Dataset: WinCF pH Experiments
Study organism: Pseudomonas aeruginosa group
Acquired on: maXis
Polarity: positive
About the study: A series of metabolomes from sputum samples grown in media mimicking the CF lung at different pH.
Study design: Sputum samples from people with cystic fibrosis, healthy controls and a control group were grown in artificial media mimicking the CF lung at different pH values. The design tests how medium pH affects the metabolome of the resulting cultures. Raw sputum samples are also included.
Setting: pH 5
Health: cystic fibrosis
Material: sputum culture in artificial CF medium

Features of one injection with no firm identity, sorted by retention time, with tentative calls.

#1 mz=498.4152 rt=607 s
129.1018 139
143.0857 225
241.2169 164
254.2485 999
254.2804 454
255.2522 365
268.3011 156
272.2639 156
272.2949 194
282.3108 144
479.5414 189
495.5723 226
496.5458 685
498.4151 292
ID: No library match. No formula scored well. Fragments with one fitting formula: 143.0857 C11H11+.

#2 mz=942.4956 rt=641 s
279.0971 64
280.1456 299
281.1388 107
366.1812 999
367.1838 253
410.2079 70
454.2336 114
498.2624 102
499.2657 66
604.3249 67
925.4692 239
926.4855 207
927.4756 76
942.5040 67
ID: Ion formula probably C50H68N7O11+.
Assigned peaks: 942.5040 = C50H68N7O11+ precursor; 925.4692 = C50H65N6O11+ (loss of NH3); 366.1812 = C21H24N3O3+

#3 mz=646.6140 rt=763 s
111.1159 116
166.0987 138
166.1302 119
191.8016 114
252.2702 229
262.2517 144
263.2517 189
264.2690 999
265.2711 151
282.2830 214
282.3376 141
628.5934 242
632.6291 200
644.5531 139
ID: Ion C42H80NO3+, likely [M+H]+ of C42H79NO3; structure open.

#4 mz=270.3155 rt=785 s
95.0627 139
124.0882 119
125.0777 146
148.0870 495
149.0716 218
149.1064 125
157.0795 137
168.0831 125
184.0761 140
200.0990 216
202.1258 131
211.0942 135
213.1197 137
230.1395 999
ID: Ion formula probably C18H40N+. Some main peaks are unassigned, so the spectrum may be mixed.

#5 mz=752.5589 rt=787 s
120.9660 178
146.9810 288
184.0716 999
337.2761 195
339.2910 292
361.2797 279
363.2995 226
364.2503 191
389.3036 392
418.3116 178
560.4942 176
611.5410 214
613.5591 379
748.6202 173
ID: Ion formula probably C43H79NO7P+. Likely class: Glycerophospholipids.
Assigned peaks: 611.5410 = C41H71O3+ (loss of C2H8NO4P); 389.3036 = C25H41O3+; 363.2995 = C20H44O3P+; 337.2761 = C24H35N+•
